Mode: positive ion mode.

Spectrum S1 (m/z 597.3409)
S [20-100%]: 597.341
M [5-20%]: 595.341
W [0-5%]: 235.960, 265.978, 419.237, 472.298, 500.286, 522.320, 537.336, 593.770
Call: The ion is C30H54KO9+. This ion alone may not settle the call. RT 839 s.

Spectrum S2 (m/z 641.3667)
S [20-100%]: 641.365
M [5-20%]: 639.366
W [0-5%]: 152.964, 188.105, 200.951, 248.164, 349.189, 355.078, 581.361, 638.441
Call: The ion is C32H58KO10+. This ion alone may not settle the call. RT 839 s.

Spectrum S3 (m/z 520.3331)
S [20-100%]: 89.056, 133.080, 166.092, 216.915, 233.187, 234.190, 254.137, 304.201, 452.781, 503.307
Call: Best ion formula, uncertain: C22H50NO12+. This scan alone may not settle the call. Some main peaks are unassigned, so the spectrum may be mixed. RT 839 s.

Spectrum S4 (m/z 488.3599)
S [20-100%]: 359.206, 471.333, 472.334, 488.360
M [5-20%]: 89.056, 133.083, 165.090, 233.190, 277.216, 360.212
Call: Likely CC(C)(C)CC(C)(C)c1ccc(OCCOCCOCCOCCOCCOCCO)cc1 (C26H46O7, [M+NH4]+). RT 844 s.
Fragment ions: 165.090: C10H13O2+ | 359.206: C18H31O7+ (piece *c1ccc(OCCOCCOCCOCCOCCOCCO)cc1) | 471.333: C26H47O7+ | 488.360: precursor
Possible structures for C26H46O7 [M+NH4]+ (probability): CC(C)(C)CC(C)(C)c1ccc(OCCOCCOCCOCCOCCOCCO)cc1: 77% | something else: 23%

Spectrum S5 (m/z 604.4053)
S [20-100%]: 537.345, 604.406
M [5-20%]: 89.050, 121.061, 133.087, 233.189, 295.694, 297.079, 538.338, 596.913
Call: No confident match or formula. RT 846 s.

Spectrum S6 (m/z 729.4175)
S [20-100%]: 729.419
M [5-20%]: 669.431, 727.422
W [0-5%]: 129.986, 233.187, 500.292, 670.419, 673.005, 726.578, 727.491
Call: The ion is C36H66KO12+. This ion alone may not settle the call. RT 847 s.

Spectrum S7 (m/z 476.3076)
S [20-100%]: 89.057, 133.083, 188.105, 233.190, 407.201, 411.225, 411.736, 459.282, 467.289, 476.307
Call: Best ion formula, uncertain: C20H46NO11+. This scan alone may not settle the call. Some main peaks are unassigned, so the spectrum may be mixed. RT 847 s.

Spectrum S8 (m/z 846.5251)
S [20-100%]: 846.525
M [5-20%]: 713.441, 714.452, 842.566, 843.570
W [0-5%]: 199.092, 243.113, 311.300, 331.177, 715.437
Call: The ion is C36H80NO20+. This ion alone may not settle the call. RT 847 s.

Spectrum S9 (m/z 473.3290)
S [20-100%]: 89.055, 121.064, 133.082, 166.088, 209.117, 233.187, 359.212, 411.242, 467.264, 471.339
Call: Best ion formula, uncertain: C29H45O5+. This scan alone may not settle the call. Some main peaks are unassigned, so the spectrum may be mixed. RT 849 s.

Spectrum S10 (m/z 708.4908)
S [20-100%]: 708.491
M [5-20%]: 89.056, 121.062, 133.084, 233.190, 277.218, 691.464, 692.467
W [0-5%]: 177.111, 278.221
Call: Tentatively Octoxynol-11, CC(C)(C)CC(C)(C)c1ccc(OCCOCCOCCOCCOCCOCCOCCOCCOCCOCCOCCO)cc1 (C36H66O12, [M+NH4]+). RT 851 s.
Fragment ions: 277.218: C18H29O2+ | 691.464: C36H67O12+ | 708.491: precursor
Possible structures for C36H66O12 [M+NH4]+ (probability): Octoxynol-11, CC(C)(C)CC(C)(C)c1ccc(OCCOCCOCCOCCOCCOCCOCCOCCOCCOCCOCCO)cc1: 52% | CCCCCCCCc1ccc(OCCOCCOCCOCCOCCOCCOCCOCCOCCOCCOCCO)cc1: 11% | something else: 37%

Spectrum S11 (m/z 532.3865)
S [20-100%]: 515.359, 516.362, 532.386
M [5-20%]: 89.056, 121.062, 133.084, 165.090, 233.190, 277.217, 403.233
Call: Likely CC(C)(C)CC(C)(C)c1ccc(OCCOCCOCCOCCOCCOCCOCCO)cc1 (C28H50O8, [M+NH4]+). RT 852 s.
Fragment ions: 165.090: C10H13O2+ | 277.217: C18H29O2+ (piece *CCOCCOc1ccc(C(C)(C)CC(C)(C)C)cc1) | 403.233: C20H35O8+ (piece *c1ccc(OCCOCCOCCOCCOCCOCCOCCO)cc1) | 515.359: C28H51O8+ | 532.386: precursor
Possible structures for C28H50O8 [M+NH4]+ (probability): CC(C)(C)CC(C)(C)c1ccc(OCCOCCOCCOCCOCCOCCOCCO)cc1: 76% | CCCCCC(C)(C)c1ccc(OCCOCCOCCOCCOCCOCCOCCO)cc1: 4% | something else: 20%

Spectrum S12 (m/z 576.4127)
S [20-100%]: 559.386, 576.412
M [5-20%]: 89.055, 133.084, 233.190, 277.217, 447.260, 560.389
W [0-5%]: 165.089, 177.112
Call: Likely Anapoe-X-114, CC(C)(C)CC(C)(C)c1ccc(OCCOCCOCCOCCOCCOCCOCCOCCO)cc1 (C30H54O9, [M+NH4]+). RT 853 s.
Fragment ions: 165.089: C10H13O2+ | 277.217: C18H29O2+ (piece *CCOCCOc1ccc(C(C)(C)CC(C)(C)C)cc1) | 447.260: C22H39O9+ (piece *c1ccc(OCCOCCOCCOCCOCCOCCOCCOCCO)cc1) | 559.386: C30H55O9+ | 576.412: precursor
Possible structures for C30H54O9 [M+NH4]+ (probability): Anapoe-X-114, CC(C)(C)CC(C)(C)c1ccc(OCCOCCOCCOCCOCCOCCOCCOCCO)cc1: 75% | CCCCCCCCc1ccc(OCCOCCOCCOCCOCCOCCOCCOCCO)cc1: 4% | something else: 21%

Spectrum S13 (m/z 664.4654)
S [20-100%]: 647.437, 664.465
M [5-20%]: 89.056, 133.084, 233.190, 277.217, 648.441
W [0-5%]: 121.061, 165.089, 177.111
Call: Tentatively Oxtoxynol-10, CC(C)(C)CC(C)(C)c1ccc(OCCOCCOCCOCCOCCOCCOCCOCCOCCOCCO)cc1 (C34H62O11, [M+NH4]+). RT 853 s.
Fragment ions: 165.089: C10H13O2+ | 277.217: C18H29O2+ | 647.437: C34H63O11+ | 664.465: precursor
Possible structures for C34H62O11 [M+NH4]+ (probability): Oxtoxynol-10, CC(C)(C)CC(C)(C)c1ccc(OCCOCCOCCOCCOCCOCCOCCOCCOCCOCCO)cc1: 60% | CCCCCCCCc1ccc(OCCOCCOCCOCCOCCOCCOCCOCCOCCOCCO)cc1: 10% | CCCCCC(C)(C)c1ccc(OCCOCCOCCOCCOCCOCCOCCOCCOCCOCCO)cc1: 4% | something else: 26%

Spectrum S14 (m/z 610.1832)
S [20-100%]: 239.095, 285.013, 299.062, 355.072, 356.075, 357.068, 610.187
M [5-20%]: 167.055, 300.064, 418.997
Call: Likely siloxane background ion. This scan alone may not settle the call. RT 856 s.

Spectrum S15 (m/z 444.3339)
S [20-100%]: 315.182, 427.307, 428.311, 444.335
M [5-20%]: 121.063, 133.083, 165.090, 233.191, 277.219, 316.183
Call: Likely CC(C)(C)CC(C)(C)c1ccc(OCCOCCOCCOCCOCCO)cc1 (C24H42O6, [M+NH4]+). RT 856 s.
Fragment ions: 165.090: C10H13O2+ | 315.182: C16H27O6+ (piece *c1ccc(OCCOCCOCCOCCOCCO)cc1) | 427.307: C24H43O6+ | 444.335: precursor
Possible structures for C24H42O6 [M+NH4]+ (probability): CC(C)(C)CC(C)(C)c1ccc(OCCOCCOCCOCCOCCO)cc1: 75% | CCCCCC(C)(C)c1ccc(OCCOCCOCCOCCOCCO)cc1: 5% | something else: 20%

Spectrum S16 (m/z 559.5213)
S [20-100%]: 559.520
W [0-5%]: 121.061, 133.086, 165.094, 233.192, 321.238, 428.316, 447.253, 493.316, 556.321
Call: Best ion formula, uncertain: C34H68N2NaO2+. This ion alone may not settle the call. RT 858 s.

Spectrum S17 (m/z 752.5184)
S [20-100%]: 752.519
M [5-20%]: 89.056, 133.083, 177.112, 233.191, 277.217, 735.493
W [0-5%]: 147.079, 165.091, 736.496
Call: [M+NH4]+ of C38H70O13; a weak lead is CC(C)(C)CC(C)(C)c1ccc(OCCOCCOCCOCCOCCOCCOCCOCCOCCOCCOCCOCCO)cc1 or something close to it. RT 860 s.
Fragment ions: 147.079: C10H11O+ | 165.091: C10H13O2+ | 277.217: C18H29O2+ | 735.493: C38H71O13+
Possible structures for C38H70O13 [M+NH4]+ (probability): CC(C)(C)CC(C)(C)c1ccc(OCCOCCOCCOCCOCCOCCOCCOCCOCCOCCOCCOCCO)cc1: 46% | CCCCCCCCc1ccc(OCCOCCOCCOCCOCCOCCOCCOCCOCCOCCOCCOCCO)cc1: 12% | something else: 42%

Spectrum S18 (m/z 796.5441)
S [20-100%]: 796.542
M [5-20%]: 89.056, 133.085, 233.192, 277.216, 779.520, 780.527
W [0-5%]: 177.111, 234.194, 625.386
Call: Tentatively Triton X-100.13, CC(C)(C)CC(C)(C)c1ccc(OCCOCCOCCOCCOCCOCCOCCOCCOCCOCCOCCOCCOCCO)cc1 (C40H74O14, [M+NH4]+). RT 860 s.
Fragment ions: 277.216: C18H29O2+ | 779.520: C40H75O14+
Possible structures for C40H74O14 [M+NH4]+ (probability): Triton X-100.13, CC(C)(C)CC(C)(C)c1ccc(OCCOCCOCCOCCOCCOCCOCCOCCOCCOCCOCCOCCOCCO)cc1: 51% | CCCCCCCCc1ccc(OCCOCCOCCOCCOCCOCCOCCOCCOCCOCCOCCOCCOCCO)cc1: 10% | something else: 39%

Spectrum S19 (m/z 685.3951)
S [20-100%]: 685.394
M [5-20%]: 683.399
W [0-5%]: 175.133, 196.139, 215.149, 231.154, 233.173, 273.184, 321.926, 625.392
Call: The ion is C34H62KO11+. This ion alone may not settle the call. RT 861 s.

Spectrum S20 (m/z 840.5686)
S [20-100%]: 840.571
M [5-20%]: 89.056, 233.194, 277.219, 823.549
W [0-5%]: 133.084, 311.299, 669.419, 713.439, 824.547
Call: The ion is C42H82NO15+. This scan alone may not settle the call. RT 862 s.

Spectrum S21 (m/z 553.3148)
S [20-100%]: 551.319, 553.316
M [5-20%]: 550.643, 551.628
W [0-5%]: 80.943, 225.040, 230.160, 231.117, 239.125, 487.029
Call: Best ion formula, uncertain: C28H50KO8+. This ion alone may not settle the call. RT 862 s.

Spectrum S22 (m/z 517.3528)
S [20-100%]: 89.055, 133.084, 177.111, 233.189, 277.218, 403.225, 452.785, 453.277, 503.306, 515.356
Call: Best ion formula, uncertain: C28H51O8+. What was isolated is the M+2 isotope of that ion. RT 864 s.

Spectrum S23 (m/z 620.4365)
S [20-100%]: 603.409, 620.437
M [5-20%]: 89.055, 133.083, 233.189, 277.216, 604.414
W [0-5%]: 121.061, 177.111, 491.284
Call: Tentatively Igepal CA, CC(C)(C)CC(C)(C)c1ccc(OCCOCCOCCOCCOCCOCCOCCOCCOCCO)cc1 (C32H58O10, [M+NH4]+). RT 867 s.
Fragment ions: 277.216: C18H29O2+ | 491.284: C24H43O10+ | 603.409: C32H59O10+ | 620.437: precursor
Possible structures for C32H58O10 [M+NH4]+ (probability): Igepal CA, CC(C)(C)CC(C)(C)c1ccc(OCCOCCOCCOCCOCCOCCOCCOCCOCCO)cc1: 60% | CCCCCCCCc1ccc(OCCOCCOCCOCCOCCOCCOCCOCCOCCO)cc1: 13% | something else: 27%

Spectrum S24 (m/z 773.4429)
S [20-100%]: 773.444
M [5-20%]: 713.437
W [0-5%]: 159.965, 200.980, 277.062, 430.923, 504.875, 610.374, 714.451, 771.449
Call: Best ion formula, uncertain: C41H66NaO12+. RT 868 s.

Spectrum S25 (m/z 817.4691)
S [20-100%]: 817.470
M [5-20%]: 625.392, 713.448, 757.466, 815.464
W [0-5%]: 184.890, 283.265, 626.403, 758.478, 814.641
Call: Best ion formula, uncertain: C40H74KO14+. This ion alone may not settle the call. RT 868 s.

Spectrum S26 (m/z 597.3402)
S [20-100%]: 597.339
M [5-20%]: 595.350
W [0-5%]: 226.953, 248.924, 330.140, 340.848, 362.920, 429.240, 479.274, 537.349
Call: The ion is C30H54KO9+. This ion alone may not settle the call. RT 871 s.

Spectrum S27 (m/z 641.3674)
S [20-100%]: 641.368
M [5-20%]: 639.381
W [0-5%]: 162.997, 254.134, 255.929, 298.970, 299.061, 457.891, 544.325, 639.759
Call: The ion is C32H58KO10+. This ion alone may not settle the call. RT 872 s.

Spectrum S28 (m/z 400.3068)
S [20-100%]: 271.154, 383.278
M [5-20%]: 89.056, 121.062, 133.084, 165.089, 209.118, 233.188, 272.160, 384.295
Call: Tentatively Triton X-45(n=4), CC(C)(C)CC(C)(C)c1ccc(OCCOCCOCCOCCO)cc1 (C22H38O5, [M+NH4]+). RT 872 s.
Fragment ions: 165.089: C10H13O2+ | 271.154: C14H23O5+ | 383.278: C22H39O5+
Possible structures for C22H38O5 [M+NH4]+ (probability): Triton X-45(n=4), CC(C)(C)CC(C)(C)c1ccc(OCCOCCOCCOCCO)cc1: 67% | CCCCCC(C)(C)c1ccc(OCCOCCOCCOCCO)cc1: 3% | something else: 30%

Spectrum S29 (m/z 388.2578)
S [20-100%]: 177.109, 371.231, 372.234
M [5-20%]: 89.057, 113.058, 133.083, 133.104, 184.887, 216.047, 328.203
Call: Best ion formula, uncertain: C16H38NO9+. This scan alone may not settle the call. RT 873 s.

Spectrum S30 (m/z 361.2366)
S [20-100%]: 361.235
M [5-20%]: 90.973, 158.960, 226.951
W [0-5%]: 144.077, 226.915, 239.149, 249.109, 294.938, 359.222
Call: Best ion formula, uncertain: C20H34NaO4+. This scan alone may not settle the call. RT 875 s.

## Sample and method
Source: Citrus sinensis
Acquired on: maXis 4G
Study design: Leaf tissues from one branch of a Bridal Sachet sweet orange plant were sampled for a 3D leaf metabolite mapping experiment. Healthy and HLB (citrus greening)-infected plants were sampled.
Material: leaf
Extract: ethanol (100%)
Dataset: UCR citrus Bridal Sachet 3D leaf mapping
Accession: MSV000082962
